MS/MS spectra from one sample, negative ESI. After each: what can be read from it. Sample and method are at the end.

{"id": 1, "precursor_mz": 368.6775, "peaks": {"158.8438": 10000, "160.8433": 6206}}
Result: Likely inorganic or metal-containing ion. This scan alone may not settle the call. Retention 5.2 min.

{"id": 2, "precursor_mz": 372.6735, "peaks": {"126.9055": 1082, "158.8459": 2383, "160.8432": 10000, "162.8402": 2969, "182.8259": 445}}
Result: Likely inorganic or metal-containing ion. This scan alone may not settle the call. Retention 5.2 min.

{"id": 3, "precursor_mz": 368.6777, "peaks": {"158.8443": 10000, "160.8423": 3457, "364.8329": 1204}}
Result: Likely inorganic or metal-containing ion. This scan alone may not settle the call. Retention 5.2 min.

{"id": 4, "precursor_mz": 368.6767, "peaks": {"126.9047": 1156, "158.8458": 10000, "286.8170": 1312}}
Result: Likely inorganic or metal-containing ion. This scan alone may not settle the call. Retention 5.2 min.

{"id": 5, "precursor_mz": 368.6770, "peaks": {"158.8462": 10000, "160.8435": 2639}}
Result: Likely inorganic or metal-containing ion. This scan alone may not settle the call. Retention 5.2 min.

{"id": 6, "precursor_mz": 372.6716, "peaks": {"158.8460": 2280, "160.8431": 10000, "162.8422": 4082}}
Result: Likely inorganic or metal-containing ion. This scan alone may not settle the call. Retention 5.3 min.

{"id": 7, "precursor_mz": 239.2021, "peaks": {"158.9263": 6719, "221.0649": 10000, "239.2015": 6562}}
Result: Composition C15H27O2-; not identified further. This scan alone may not settle the call. Much of the strong signal is not assigned to this ion. Retention 7.9 min.

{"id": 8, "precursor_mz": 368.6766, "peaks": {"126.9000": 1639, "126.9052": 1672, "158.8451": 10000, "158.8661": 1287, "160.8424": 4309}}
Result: Likely inorganic or metal-containing ion. This scan alone may not settle the call. Retention 5.1 min.

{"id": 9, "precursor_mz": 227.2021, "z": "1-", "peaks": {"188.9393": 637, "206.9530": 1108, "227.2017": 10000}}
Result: Best ion formula, uncertain: C14H27O2-. Retention 8.0 min.

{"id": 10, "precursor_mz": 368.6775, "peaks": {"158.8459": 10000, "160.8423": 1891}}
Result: Likely inorganic or metal-containing ion. This scan alone may not settle the call. Retention 5.1 min.

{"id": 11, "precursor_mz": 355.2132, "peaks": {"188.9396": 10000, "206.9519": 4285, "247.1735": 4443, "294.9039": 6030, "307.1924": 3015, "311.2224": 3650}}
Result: Best ion formula, uncertain: C19H31O6-. This scan alone may not settle the call. Much of the strong signal is not assigned to this ion. Retention 7.4 min.

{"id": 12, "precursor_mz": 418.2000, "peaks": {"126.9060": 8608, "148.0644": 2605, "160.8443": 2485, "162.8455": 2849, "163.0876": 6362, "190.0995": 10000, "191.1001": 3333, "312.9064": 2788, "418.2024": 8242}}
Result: Composition C22H24N7O2-; not identified further. This scan alone may not settle the call. Retention 5.4 min.

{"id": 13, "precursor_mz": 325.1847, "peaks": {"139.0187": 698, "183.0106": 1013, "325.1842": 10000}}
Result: Composition C18H29O3S-; not identified further. This scan alone may not settle the call. Retention 7.1 min.

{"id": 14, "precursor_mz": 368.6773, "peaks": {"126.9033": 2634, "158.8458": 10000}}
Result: Likely inorganic or metal-containing ion. This scan alone may not settle the call. Retention 5.1 min.

{"id": 15, "precursor_mz": 211.1343, "peaks": {"109.0656": [10000, "C7H9O- (C5H10O2 lost)"], "111.0807": [9058, "C7H11O- (C5H8O2 lost)"], "139.0381": 7925, "141.0035": 7549, "154.0645": [8301, "C8H10O3-•"], "167.1435": [8301, "C11H19O- (CO2 lost)"], "168.1505": 7734}}
Result: Likely formula C12H20O3 ([M-H]-, ion C12H19O3-). This scan alone may not settle the call. Retention 6.8 min.

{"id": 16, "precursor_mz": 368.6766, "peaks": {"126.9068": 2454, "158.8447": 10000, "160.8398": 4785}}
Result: Likely inorganic or metal-containing ion. This scan alone may not settle the call. Retention 5.1 min.

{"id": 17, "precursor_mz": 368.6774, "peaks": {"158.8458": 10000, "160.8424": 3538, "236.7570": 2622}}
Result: Likely inorganic or metal-containing ion. This scan alone may not settle the call. Retention 5.0 min.

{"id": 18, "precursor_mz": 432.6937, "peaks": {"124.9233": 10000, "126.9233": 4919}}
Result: Likely inorganic or metal-containing ion. This scan alone may not settle the call. Retention 6.6 min.

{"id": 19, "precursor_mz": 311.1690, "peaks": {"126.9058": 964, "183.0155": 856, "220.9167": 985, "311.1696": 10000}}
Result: Composition C17H27O3S-; not identified further. This scan alone may not settle the call. Retention 6.9 min.

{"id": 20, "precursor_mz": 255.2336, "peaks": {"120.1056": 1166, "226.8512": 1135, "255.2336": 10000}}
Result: Best ion formula, uncertain: C16H31O2-. Possibly formed in the source. Retention 8.0 min.

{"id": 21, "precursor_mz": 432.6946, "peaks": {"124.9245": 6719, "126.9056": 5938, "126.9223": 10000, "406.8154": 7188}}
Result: Likely inorganic or metal-containing ion. This scan alone may not settle the call. Retention 6.6 min.

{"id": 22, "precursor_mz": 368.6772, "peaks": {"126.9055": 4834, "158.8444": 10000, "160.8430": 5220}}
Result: Likely inorganic or metal-containing ion. This scan alone may not settle the call. Retention 5.2 min.

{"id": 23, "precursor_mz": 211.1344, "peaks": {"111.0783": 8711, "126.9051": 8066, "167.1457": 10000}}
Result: Composition C12H19O3-; not identified further. This scan alone may not settle the call. Much of the strong signal is not assigned to this ion. Retention 6.8 min.

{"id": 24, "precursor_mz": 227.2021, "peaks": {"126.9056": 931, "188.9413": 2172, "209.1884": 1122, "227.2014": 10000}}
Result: Composition C14H27O2-; not identified further. This scan alone may not settle the call. Retention 8.0 min.

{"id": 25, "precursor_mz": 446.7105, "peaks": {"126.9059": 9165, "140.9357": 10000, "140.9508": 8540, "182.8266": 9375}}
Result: Likely inorganic or metal-containing ion. This scan alone may not settle the call. Retention 6.6 min.

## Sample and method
Species: Asparagopsis taxiformis
Instrument: Bruker timsTOF
Preparation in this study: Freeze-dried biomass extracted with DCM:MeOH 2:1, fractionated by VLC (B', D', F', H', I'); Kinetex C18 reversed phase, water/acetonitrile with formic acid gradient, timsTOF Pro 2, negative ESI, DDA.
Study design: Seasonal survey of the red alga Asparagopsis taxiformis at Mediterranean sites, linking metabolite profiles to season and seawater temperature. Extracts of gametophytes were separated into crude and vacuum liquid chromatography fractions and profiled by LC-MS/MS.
Sampling year: 2022
Time: Summer
Material: gametophyte thalli
Run details: sample source: sample
Data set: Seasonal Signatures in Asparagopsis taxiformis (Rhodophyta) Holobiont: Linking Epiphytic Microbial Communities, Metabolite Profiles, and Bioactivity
